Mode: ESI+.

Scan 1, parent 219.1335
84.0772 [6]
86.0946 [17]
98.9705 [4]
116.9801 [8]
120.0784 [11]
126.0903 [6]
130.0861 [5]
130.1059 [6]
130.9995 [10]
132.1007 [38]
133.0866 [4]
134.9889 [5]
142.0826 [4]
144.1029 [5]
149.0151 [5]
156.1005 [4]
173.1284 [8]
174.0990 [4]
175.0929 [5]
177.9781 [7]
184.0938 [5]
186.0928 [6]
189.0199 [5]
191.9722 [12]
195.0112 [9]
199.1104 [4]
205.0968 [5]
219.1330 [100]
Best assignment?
Likely formula C9H18N2O4 ([M+H]+, ion C9H19N2O4+). RT 1.3 min.

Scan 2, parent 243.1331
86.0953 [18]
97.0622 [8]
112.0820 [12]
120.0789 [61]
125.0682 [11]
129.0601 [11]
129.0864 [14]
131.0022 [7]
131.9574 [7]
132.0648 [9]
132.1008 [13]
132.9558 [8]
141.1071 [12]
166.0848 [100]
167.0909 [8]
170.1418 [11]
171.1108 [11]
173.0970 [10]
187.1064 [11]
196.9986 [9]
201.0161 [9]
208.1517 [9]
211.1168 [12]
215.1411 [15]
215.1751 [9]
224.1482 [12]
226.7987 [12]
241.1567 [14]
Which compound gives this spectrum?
Tentative composition C11H19N2O4+. RT 1.3 min.

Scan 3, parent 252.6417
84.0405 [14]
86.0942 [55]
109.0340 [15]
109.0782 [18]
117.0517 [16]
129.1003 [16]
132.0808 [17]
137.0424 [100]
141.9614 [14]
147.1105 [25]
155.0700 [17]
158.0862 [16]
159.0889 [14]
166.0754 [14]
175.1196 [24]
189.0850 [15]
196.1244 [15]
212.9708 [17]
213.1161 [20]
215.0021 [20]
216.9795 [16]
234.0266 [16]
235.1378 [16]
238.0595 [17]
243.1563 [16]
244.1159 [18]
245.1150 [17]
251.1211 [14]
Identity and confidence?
Formula: undetermined. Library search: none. RT 1.4 min.

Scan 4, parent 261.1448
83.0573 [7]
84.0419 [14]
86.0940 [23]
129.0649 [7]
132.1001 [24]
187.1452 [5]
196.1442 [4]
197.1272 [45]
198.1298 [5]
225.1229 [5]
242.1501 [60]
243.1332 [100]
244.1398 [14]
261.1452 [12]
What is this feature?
Likely formula C11H20N2O5 ([M+H]+, ion C11H21N2O5+). This scan alone may not settle the call. (p = 0.78). RT 1.4 min.
Fragment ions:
  129.0649 C5H9N2O2+
  132.1001 C6H14NO2+
  197.1272 C10H17N2O2+
  225.1229 C11H17N2O3+
  243.1332 C11H19N2O4+
  261.1452 precursor
Possible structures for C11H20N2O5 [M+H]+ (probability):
  gamma-Glutamylleucine, CC(C)CC(NC(=O)CCC(N)C(=O)O)C(=O)O (33%)
  2-[[(4S)-4-amino-4-carboxybutanoyl]amino]hexanoic acid, CCCCC(NC(=O)CCC(N)C(=O)O)C(=O)O (5%)
  something else (62%)

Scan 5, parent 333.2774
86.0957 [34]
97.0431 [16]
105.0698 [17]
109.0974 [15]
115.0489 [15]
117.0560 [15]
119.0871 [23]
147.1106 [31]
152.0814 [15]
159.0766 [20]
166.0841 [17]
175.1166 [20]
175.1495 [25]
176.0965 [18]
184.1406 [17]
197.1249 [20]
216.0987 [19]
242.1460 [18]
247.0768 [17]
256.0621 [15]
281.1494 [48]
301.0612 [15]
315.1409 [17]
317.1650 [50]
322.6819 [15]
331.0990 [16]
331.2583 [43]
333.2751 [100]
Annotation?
By mass alone: 115.0489 C4H7N2O2+, 105.0698 C8H9+, 86.0957 C5H12N+. Often a marker: 86.0957 (leucine or isoleucine immonium); isomers are possible. Formula: undetermined. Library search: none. RT 1.4 min.

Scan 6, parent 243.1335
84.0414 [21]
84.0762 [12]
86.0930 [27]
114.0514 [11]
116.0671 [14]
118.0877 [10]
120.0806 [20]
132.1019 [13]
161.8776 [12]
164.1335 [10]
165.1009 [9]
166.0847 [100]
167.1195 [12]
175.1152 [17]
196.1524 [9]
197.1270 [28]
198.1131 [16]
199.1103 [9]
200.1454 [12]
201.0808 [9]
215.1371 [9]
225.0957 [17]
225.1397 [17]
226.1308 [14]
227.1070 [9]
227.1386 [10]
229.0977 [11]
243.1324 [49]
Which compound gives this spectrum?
Tentative composition C11H19N2O4+. RT 1.3 min.

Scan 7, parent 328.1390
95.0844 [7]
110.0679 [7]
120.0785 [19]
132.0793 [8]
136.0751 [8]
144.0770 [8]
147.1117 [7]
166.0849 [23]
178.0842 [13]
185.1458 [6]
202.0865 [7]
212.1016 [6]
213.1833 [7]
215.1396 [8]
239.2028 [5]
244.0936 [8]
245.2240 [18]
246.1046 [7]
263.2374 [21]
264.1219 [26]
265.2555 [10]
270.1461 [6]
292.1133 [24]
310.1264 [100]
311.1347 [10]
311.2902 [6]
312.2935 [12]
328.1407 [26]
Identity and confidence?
Likely formula C15H21NO7 ([M+H]+, ion C15H22NO7+). (p = 0.80). RT 1.5 min.
Fragment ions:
  95.0844 C7H11+
  132.0793 C9H10N+
  136.0751 C8H10NO+
  166.0849 C9H12NO2+
  178.0842 C10H12NO2+
  264.1219 C14H18NO4+
  310.1264 C15H20NO6+
  311.1347 C15H21NO6+•
  328.1407 precursor

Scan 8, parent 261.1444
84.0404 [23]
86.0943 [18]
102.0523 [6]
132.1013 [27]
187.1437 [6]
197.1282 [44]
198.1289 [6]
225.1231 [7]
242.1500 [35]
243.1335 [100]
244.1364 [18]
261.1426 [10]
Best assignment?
Likely formula C11H20N2O5 ([M+H]+, ion C11H21N2O5+). This scan alone may not settle the call. (p = 0.78). RT 1.4 min.
Fragment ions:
  132.1013 C6H14NO2+
  187.1437 C9H19N2O2+
  197.1282 C10H17N2O2+
  243.1335 C11H19N2O4+
  261.1426 precursor

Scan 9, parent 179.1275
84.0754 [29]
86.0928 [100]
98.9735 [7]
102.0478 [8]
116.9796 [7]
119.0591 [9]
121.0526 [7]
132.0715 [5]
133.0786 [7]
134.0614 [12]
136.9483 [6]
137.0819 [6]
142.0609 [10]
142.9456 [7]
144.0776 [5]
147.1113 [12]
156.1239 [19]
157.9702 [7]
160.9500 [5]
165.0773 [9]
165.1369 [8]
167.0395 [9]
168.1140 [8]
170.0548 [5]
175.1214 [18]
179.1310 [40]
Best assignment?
By mass alone: 119.0591 C7H7N2+. Formula: undetermined. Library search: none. RT 1.4 min.

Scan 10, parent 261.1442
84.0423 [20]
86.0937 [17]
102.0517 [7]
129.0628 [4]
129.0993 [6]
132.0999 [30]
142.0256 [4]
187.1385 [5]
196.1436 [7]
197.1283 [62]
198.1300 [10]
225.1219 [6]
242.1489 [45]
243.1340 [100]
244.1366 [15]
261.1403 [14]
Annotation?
The ion is C11H21N2O5+. This scan alone may not settle the call. RT 1.4 min.

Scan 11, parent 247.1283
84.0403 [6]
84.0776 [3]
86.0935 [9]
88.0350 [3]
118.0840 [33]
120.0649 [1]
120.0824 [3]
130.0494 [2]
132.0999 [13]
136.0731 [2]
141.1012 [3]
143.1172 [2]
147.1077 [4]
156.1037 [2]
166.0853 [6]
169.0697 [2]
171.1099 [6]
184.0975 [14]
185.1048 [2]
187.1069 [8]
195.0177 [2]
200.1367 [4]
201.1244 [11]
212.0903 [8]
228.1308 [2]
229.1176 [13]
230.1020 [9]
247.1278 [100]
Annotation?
Tentative composition C10H19N2O5+. This scan alone may not settle the call. RT 1.3 min.

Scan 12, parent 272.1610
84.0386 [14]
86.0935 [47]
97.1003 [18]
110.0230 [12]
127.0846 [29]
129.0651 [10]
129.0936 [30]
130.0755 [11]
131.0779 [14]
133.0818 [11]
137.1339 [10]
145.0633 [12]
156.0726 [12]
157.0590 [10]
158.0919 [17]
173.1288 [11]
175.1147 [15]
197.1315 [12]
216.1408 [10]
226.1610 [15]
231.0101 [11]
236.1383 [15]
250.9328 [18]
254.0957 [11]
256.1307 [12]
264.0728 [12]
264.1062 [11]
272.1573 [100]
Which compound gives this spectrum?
Tentative composition C12H22N3O4+. This scan alone may not settle the call. RT 1.3 min.

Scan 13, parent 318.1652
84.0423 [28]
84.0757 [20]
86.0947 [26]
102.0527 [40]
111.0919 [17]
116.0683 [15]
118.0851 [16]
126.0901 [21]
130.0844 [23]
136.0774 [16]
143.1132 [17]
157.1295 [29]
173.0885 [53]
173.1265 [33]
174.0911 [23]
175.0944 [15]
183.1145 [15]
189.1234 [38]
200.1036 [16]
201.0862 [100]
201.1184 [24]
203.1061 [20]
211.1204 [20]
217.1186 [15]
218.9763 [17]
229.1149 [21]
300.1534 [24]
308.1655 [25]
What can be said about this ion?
Precursor loses H2O to 300.1534. By mass alone: 118.0851 C5H12NO2+. Formula: undetermined. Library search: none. RT 1.5 min.

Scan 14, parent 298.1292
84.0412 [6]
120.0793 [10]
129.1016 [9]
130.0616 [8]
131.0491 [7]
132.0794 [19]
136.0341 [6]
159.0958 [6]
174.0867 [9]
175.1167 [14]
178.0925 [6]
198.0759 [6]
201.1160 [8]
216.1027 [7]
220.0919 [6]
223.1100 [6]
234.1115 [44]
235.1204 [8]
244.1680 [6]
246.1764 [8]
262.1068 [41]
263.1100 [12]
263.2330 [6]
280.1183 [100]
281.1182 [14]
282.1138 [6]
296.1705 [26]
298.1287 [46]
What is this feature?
The ion is C14H20NO6+. This scan alone may not settle the call. RT 1.5 min.

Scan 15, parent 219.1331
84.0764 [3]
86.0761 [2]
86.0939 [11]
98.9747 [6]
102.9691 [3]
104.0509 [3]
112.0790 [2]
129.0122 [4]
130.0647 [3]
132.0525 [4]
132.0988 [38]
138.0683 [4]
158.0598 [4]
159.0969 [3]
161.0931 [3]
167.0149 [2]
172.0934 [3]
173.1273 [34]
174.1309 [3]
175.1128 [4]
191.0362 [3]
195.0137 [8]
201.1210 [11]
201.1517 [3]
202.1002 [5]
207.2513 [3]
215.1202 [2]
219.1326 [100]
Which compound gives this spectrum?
Likely formula C9H18N2O4 ([M+H]+, ion C9H19N2O4+). RT 1.3 min.

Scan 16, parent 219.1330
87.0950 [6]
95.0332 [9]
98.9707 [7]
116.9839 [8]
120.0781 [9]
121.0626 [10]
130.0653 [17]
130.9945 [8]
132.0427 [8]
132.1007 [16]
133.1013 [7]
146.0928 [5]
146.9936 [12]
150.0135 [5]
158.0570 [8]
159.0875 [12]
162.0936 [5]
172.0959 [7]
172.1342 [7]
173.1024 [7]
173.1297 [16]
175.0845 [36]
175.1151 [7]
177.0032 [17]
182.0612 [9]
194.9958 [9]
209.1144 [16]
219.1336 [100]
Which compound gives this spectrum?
The ion is C9H19N2O4+. This scan alone may not settle the call. RT 1.4 min.

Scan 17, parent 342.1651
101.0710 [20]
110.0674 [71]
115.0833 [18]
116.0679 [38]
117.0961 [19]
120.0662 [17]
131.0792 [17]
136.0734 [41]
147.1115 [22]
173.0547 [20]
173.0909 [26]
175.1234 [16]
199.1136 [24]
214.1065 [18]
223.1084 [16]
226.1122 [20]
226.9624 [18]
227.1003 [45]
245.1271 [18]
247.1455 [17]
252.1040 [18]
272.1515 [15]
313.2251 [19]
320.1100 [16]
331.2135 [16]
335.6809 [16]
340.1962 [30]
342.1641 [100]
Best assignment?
Tentative composition C15H24N3O6+. This scan alone may not settle the call. RT 1.5 min.

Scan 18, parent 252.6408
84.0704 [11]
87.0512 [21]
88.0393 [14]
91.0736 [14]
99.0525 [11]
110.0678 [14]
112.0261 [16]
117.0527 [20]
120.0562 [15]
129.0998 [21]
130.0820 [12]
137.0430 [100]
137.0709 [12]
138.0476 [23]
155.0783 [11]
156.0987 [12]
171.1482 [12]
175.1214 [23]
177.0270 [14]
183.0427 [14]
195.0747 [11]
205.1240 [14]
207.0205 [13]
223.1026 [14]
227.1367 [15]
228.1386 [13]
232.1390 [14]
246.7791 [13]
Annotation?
Formula: undetermined. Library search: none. RT 1.4 min.

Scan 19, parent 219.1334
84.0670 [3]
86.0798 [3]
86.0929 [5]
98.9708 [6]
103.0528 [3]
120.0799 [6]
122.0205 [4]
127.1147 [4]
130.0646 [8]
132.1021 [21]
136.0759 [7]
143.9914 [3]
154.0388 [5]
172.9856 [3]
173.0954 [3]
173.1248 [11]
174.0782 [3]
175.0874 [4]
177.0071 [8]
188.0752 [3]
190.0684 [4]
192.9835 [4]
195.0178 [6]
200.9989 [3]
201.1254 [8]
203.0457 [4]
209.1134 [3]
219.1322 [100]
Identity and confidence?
Tentative composition C9H19N2O4+. RT 1.3 min.

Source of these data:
Source: Mus musculus
Mass spectrometer: maXis
Sample: time: 11 months; genotype: Iga knockout; material: feces; treatment: high-fat diet; health: NASH, HCC, no IgA; method: reverse phase C18, ESI positive, maXis Impact HD; strain: C57Bl/6; antibiotics: none; extract: ethanol-water (9:1)
Dataset: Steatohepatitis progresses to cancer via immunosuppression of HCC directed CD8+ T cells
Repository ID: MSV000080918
